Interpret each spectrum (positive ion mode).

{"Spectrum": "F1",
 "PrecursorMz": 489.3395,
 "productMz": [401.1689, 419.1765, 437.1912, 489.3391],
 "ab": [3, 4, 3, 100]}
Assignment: Tentative composition C24H50NaO8+. Another ion of the same compound would help confirm this. Observed at 7.6 min.

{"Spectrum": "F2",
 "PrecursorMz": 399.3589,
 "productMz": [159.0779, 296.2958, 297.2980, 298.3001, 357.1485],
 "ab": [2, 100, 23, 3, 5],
 "ion": ["", "C19H38NO+", "", "", ""]}
Assignment: [M+H]+ of C23H46N2O3; probably pendecamaine, CCCCCCCCCCCCCCCC(=O)NCCC[N+](C)(C)CC(=O)[O-] or a near isomer. Confidence 0.80. Observed at 7.7 min.
Chance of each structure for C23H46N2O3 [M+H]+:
- pendecamaine, CCCCCCCCCCCCCCCC(=O)NCCC[N+](C)(C)CC(=O)[O-], p=80%
- none of these, p=20%

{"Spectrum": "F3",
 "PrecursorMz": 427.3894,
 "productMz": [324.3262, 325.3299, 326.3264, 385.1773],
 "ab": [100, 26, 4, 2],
 "ion": ["C21H42NO+", "", "", ""]}
Assignment: [M+H]+ of C25H50N2O3; a weak lead is carboxymethyl-dimethyl-[3-(octadecanoylamino)propyl]azanium, CCCCCCCCCCCCCCCCCC(=O)NCCC[N+](C)(C)CC(=O)[O-] or something close to it. Confidence 0.69. Observed at 8.5 min.
Chance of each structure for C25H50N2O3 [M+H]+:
- carboxymethyl-dimethyl-[3-(octadecanoylamino)propyl]azanium, CCCCCCCCCCCCCCCCCC(=O)NCCC[N+](C)(C)CC(=O)[O-], p=69%
- CC(C)CCCCCCCCCCCCCCC(=O)NCCC[N+](C)(C)CC(=O)[O-], p=6%
- none of these, p=25%

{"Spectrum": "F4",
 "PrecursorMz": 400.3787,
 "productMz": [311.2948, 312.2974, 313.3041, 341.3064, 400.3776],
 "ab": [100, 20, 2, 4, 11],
 "ion": ["C20H39O2+ (C4H11NO lost)", "", "", "", "precursor"]}
Assignment: [M]+ of C24H50NO3; a weak lead is 2-hydroxyethyl-dimethyl-(2-octadecanoyloxyethyl)azanium, CCCCCCCCCCCCCCCCCC(=O)OCC[N+](C)(C)CCO or something close to it. Confidence 0.59. Observed at 9.0 min.
Chance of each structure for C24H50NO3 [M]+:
- 2-hydroxyethyl-dimethyl-(2-octadecanoyloxyethyl)azanium, CCCCCCCCCCCCCCCCCC(=O)OCC[N+](C)(C)CCO, p=59%
- none of these, p=41%

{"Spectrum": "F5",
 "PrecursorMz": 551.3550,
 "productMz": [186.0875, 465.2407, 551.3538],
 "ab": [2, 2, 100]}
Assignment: Tentative composition C31H51O8+. A better scan would help confirm this. Confidence 0.80. Observed at 8.4 min.

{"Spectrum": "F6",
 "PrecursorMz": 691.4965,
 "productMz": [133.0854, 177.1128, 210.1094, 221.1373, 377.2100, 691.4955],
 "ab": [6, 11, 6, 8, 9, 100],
 "ion": ["", "", "", "C10H21O5+", "", "precursor"]}
Assignment: C35H72NaO11+; most likely C35H72O11 as [M+Na]+. No structure assigned. Another ion of the same compound would help confirm this. Confidence 0.77. Observed at 9.8 min.

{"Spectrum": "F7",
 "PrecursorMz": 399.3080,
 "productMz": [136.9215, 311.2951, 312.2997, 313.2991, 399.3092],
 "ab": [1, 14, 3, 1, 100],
 "ion": ["", "C20H39O2+ (CH5NaO3 lost)", "", "", "precursor"]}
Assignment: [M+Na]+ of C21H44O5; a weak lead is 2-[2-[2-(2-tridecan-7-yloxyethoxy)ethoxy]ethoxy]ethanol, CCCCCCC(CCCCCC)OCCOCCOCCOCCO or something close to it. Class: Organooxygen compounds. Another ion of the same compound would help confirm this. Confidence 0.51. Observed at 9.1 min.

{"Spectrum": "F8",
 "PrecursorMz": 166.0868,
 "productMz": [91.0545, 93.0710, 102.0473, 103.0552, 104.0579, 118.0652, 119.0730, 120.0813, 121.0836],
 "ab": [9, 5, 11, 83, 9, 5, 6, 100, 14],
 "ion": ["C7H7+ (C2H5NO2 lost)", "C7H9+ (C2H3NO2 lost)", "", "C8H7+ (CH5NO2 lost)", "", "C8H8N+ (CH4O2 lost)", "", "C8H10N+ (CH2O2 lost)", ""]}
Assignment: [M+H]+ of C9H11NO2; a weak lead is Phenylalanine, NC(Cc1ccccc1)C(=O)O or something close to it. Confidence 0.53. Observed at 0.7 min.
Chance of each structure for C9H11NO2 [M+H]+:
- Phenylalanine, NC(Cc1ccccc1)C(=O)O, p=36%
- none of these, p=64%

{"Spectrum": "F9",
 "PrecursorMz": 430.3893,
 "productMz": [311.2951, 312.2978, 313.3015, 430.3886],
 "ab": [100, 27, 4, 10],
 "ion": ["C20H39O2+", "", "", "precursor"]}
Assignment: [M]+ of C25H52NO4; a weak lead is bis(2-hydroxyethyl)-methyl-(2-octadecanoyloxyethyl)azanium, CCCCCCCCCCCCCCCCCC(=O)OCC[N+](C)(CCO)CCO or something close to it. Confidence 0.62. Observed at 8.8 min.
Chance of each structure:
- bis(2-hydroxyethyl)-methyl-(2-octadecanoyloxyethyl)azanium, CCCCCCCCCCCCCCCCCC(=O)OCC[N+](C)(CCO)CCO as [M]+, p=62%
- 2-(2-prop-2-enoxyethoxy)ethyl octadecanoate, C=CCOCCOCCOC(=O)CCCCCCCCCCCCCCCCC as [M+NH4]+, p=4%
- 2-[2-[2-(methylamino)ethoxy]ethoxy]ethyl octadecanoate, CCCCCCCCCCCCCCCCCC(=O)OCCOCCOCCNC as [M+H]+, p=3%
- none of these, p=31%

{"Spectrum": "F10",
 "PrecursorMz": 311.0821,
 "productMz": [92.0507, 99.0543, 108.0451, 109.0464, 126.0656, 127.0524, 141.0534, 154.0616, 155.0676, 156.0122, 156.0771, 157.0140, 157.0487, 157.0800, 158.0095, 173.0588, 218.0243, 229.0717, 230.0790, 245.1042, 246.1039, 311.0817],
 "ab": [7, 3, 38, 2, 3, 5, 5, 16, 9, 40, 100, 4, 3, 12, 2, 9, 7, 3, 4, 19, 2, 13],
 "ion": ["C6H6N+ (piece *c1ccc(N)cc1)", "", "C6H6NO+", "", "", "C10H7+", "C7H9O3+", "C6H8N3O2+ (piece *Nc1cc(OC)nc(OC)n1)", "", "C6H6NO2S+ (piece *S(=O)(=O)c1ccc(N)cc1)", "C6H10N3O2+ (piece *Nc1cc(OC)nc(OC)n1)", "", "", "", "", "", "", "", "", "C12H13N4O2+ (H2O2S lost)", "", "precursor"]}
Assignment: Likely Sulfadimethoxine, COc1cc(NS(=O)(=O)c2ccc(N)cc2)nc(OC)n1 (C12H14N4O4S, [M+H]+). Confidence 0.79. Observed at 4.6 min.
Chance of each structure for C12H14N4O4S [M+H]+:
- Sulfadimethoxine, COc1cc(NS(=O)(=O)c2ccc(N)cc2)nc(OC)n1, p=79%
- sulphamoprine, COc1cc(OC)nc(NS(=O)(=O)c2ccc(N)cc2)n1, p=9%
- Sulfadoxine, COc1ncnc(NS(=O)(=O)c2ccc(N)cc2)c1OC, p=5%
- none of these, p=7%

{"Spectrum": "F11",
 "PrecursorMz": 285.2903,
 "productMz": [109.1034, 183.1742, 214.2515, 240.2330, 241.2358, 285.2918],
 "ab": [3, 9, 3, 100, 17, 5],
 "ion": ["", "C12H23O+", "", "C15H30NO+ (C2H7N lost)", "", "precursor"]}
Assignment: [M+H]+ of C17H36N2O; probably N-[3-(Dimethylamino)propyl]dodecanamide, CCCCCCCCCCCC(=O)NCCCN(C)C or a near isomer. Confidence 0.90. Observed at 6.1 min.
Chance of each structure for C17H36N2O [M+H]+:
- N-[3-(Dimethylamino)propyl]dodecanamide, CCCCCCCCCCCC(=O)NCCCN(C)C, p=90%
- none of these, p=10%

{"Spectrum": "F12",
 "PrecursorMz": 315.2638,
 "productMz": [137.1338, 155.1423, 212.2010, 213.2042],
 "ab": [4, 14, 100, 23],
 "ion": ["C10H17+", "C10H19O+", "C13H26NO+", ""]}
Assignment: [M+H]+ of C17H34N2O3; best candidate, uncertain: 2-[3-(decanoylamino)propyl-dimethylazaniumyl]acetate, CCCCCCCCCC(=O)NCCC[N+](C)(C)CC(=O)[O-]. Confidence 0.54. Observed at 5.2 min.
Chance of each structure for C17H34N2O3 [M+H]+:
- 2-[3-(decanoylamino)propyl-dimethylazaniumyl]acetate, CCCCCCCCCC(=O)NCCC[N+](C)(C)CC(=O)[O-], p=54%
- none of these, p=46%

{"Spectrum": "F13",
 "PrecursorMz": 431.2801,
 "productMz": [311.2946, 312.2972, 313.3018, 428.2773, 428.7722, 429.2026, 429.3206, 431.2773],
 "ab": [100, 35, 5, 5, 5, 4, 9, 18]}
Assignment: Ion formula C26H39O5+; adduct and structure open. A better scan would help confirm this. Observed at 8.8 min.

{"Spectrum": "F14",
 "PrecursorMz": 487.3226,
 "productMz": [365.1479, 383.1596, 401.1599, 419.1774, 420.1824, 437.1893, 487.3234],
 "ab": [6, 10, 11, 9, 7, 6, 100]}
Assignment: Tentative composition C24H48NaO8+. Another ion of the same compound would help confirm this. Observed at 8.2 min.

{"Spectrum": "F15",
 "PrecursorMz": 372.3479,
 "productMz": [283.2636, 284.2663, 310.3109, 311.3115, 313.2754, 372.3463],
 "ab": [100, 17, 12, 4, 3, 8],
 "ion": ["C18H35O2+ (C4H11NO lost)", "", "C20H40NO+ (C2H6O2 lost)", "", "", "precursor"]}
Assignment: C22H46NO3+; most likely C22H45NO3 as [M+H]+. No structure assigned. Confidence 0.82. Observed at 8.2 min.
Chance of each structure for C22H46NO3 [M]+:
- 2-hexadecanoyloxyethyl-(2-hydroxyethyl)-dimethylazanium, CCCCCCCCCCCCCCCC(=O)OCC[N+](C)(C)CCO, p=11%
- none of these, p=89%

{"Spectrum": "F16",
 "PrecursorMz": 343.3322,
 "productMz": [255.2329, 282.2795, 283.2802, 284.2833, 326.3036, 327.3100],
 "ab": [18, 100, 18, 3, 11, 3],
 "ion": ["C16H31O2+ (C4H12N2 lost)", "C18H36NO+ (C2H7NO lost)", "", "", "C20H40NO2+ (NH3 lost)", ""]}
Assignment: C20H43N2O2+; most likely C20H42N2O2 as [M+H]+. No structure assigned. Confidence 0.99. Observed at 7.4 min.
Chance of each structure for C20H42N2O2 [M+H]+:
- N-[2-(2-hydroxyethylamino)ethyl]hexadecanamide, CCCCCCCCCCCCCCCC(=O)NCCNCCO, p=30%
- CCCCCCCCCCCCCCCC(=O)N(CCN)CCO (in silico), p=9%
- none of these, p=61%

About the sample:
Organism listed for the study: Homo sapiens
Instrument: maXis
Preparation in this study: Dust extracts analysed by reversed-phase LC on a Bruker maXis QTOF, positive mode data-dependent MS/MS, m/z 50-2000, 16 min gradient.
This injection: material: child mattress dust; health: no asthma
Title: Mattress Dust
